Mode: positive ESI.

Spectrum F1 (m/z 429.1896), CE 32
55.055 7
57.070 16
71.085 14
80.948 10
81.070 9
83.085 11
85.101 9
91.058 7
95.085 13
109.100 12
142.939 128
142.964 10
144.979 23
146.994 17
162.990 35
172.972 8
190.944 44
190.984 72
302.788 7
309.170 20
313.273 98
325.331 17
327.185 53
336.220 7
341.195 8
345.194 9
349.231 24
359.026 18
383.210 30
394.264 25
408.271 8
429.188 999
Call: By mass alone: 95.085 C7H11+, 85.101 C6H13+, 83.085 C6H11+, 81.070 C6H9+, 71.085 C5H11+, 57.070 C4H9+, 55.055 C4H7+. No formula scored well. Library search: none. RT = 16.2 min

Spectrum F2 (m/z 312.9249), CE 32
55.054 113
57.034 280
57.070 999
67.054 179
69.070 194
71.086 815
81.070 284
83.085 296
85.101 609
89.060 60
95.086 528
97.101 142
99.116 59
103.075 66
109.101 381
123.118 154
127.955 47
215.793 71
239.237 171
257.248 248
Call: By mass alone: 109.101 C8H13+, 103.075 C5H11O2+, 97.101 C7H13+, 95.086 C7H11+, 89.060 C4H9O2+, 85.101 C6H13+, 83.085 C6H11+, 81.070 C6H9+, 71.086 C5H11+, 69.070 C5H9+, 67.054 C5H7+, 57.070 C4H9+, 57.034 C3H5O+, 55.054 C4H7+. No formula scored well. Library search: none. The spectrum may be mixed. RT = 16.2 min

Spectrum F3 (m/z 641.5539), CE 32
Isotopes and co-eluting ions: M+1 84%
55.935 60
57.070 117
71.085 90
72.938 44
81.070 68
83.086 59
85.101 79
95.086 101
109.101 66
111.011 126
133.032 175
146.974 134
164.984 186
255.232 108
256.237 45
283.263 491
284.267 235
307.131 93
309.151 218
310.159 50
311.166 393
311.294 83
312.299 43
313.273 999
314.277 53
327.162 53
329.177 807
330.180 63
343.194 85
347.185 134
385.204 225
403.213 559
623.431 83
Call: By mass alone: 109.101 C8H13+, 95.086 C7H11+, 85.101 C6H13+, 83.086 C6H11+, 81.070 C6H9+, 71.085 C5H11+, 57.070 C4H9+. No formula scored well. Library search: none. RT = 16.2 min

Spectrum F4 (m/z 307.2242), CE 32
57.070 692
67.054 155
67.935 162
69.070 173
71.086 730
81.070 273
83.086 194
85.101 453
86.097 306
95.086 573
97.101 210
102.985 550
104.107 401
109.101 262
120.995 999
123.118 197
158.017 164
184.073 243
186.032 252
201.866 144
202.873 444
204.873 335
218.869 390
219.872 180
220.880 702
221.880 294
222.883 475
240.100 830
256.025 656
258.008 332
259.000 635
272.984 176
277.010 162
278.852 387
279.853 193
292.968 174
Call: By mass alone: 109.101 C8H13+, 104.107 C5H14NO+, 97.101 C7H13+, 95.086 C7H11+, 86.097 C5H12N+, 85.101 C6H13+, 83.086 C6H11+, 81.070 C6H9+, 71.086 C5H11+, 69.070 C5H9+, 67.054 C5H7+, 57.070 C4H9+. No formula scored well. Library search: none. The spectrum may be mixed. RT = 16.3 min

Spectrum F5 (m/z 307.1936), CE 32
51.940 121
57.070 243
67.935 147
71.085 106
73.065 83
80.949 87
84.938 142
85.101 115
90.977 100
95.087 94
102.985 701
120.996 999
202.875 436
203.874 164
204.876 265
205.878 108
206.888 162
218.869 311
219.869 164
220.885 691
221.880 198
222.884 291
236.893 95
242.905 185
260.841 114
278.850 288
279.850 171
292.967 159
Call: By mass alone: 85.101 C6H13+, 73.065 C4H9O+, 71.085 C5H11+, 57.070 C4H9+. No formula scored well. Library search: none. The spectrum may be mixed. RT = 16.4 min

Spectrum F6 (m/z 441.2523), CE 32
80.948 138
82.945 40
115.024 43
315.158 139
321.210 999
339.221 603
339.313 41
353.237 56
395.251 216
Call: Formula candidates: C20H43O6P2+, score 0.39. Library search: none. The spectrum may be mixed. RT = 16.4 min

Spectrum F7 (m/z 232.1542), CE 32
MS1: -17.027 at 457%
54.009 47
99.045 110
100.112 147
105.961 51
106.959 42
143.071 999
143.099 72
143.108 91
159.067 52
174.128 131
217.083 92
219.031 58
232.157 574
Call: Losses from the precursor: C5H8O4 to 100.112. Formula candidates: C11H22NO4+, score 0.63. Under C11H22NO4+: fragment formulas: 143.108 C8H15O2+, 143.071 C7H11O3+, 100.112 C6H14N+, 99.045 C5H7O2+. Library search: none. RT = 16.4 min

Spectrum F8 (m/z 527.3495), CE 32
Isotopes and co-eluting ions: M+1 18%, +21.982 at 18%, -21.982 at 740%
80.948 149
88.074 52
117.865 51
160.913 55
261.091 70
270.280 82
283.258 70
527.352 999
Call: Ion formula C26H52N2NaO5S+; adduct and structure open. Another ion of the same compound would help confirm this. RT = 16.5 min

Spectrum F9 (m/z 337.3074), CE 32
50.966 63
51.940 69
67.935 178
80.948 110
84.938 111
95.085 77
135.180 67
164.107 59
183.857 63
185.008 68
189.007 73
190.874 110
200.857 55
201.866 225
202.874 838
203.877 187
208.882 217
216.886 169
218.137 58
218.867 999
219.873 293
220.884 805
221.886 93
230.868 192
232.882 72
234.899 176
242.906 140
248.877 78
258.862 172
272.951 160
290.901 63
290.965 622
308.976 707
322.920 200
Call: By mass alone: 95.085 C7H11+. No formula scored well. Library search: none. The spectrum may be mixed. RT = 16.5 min

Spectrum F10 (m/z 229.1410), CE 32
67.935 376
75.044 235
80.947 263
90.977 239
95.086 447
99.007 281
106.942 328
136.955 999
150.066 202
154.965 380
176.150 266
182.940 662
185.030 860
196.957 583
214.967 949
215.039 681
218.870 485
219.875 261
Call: Reads as inorganic or metal-containing ion. A better scan would help confirm this. Confidence 0.78. The spectrum may be mixed. RT = 16.5 min

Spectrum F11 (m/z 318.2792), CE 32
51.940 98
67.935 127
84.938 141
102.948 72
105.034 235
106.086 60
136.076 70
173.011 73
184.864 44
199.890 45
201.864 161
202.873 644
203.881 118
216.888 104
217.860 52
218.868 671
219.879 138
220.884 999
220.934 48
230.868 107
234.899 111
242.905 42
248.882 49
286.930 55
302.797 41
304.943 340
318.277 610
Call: By mass alone: 136.076 C8H10NO+, 106.086 C4H12NO2+. No formula scored well. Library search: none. The spectrum may be mixed. RT = 16.5 min

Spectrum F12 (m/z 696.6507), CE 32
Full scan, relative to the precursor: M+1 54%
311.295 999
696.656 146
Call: Best ion formula, uncertain: C43H86NO5+. Confidence 0.59. RT = 16.5 min.
Candidates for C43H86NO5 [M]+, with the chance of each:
- 2-hydroxyethyl-methyl-bis(2-octadecanoyloxyethyl)azanium, CCCCCCCCCCCCCCCCCC(=O)OCC[N+](C)(CCO)CCOC(=O)CCCCCCCCCCCCCCCCC 0.35
- not listed 0.65
Fragment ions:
- 696.656 = C43H86NO5+ (precursor)
- 311.295 = C20H39O2+

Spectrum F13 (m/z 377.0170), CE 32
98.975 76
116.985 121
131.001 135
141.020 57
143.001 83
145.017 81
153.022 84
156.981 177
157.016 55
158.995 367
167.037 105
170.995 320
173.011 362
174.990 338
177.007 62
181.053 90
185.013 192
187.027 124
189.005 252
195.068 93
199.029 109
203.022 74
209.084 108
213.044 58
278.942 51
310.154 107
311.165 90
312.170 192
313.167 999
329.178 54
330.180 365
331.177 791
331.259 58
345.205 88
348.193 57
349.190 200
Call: Reads as inorganic or metal-containing ion. A better scan would help confirm this. Confidence 0.78. The spectrum may be mixed. RT = 16.6 min

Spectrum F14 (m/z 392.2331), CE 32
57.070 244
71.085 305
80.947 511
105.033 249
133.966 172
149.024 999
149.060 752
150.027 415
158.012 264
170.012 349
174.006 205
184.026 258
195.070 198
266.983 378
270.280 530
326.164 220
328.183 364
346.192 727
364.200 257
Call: Losses from the precursor: C2H6O to 346.192. By mass alone: 105.033 C7H5O+, 71.085 C5H11+, 57.070 C4H9+. No formula scored well. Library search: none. RT = 16.8 min

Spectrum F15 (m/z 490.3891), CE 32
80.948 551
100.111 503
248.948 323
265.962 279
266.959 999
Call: Best ion formula, uncertain: C30H52NO4+. Some main peaks are unassigned, so the spectrum may be mixed. RT = 16.9 min

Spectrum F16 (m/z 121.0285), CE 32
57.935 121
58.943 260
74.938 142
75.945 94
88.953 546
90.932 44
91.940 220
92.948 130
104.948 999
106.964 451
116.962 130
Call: Best ion formula, uncertain: C7H5O2+. Some main peaks are unassigned, so the spectrum may be mixed. The spectrum may be mixed. RT = 16.9 min

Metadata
Species: Homo sapiens
Instrument: Thermo Q Exactive HF-X Orbitrap
This injection: birth outcome: Not-live birth; material: seminal plasma; clinical group: low semen quality; chromatography: Reversed phase; Acquity UPLC HSS T3 C18 (100 x 2.1mm, 1.8um); seminal quality: LSQ
Dataset: Sperm Environmental Epigenetics and Development Study (SEEDS)
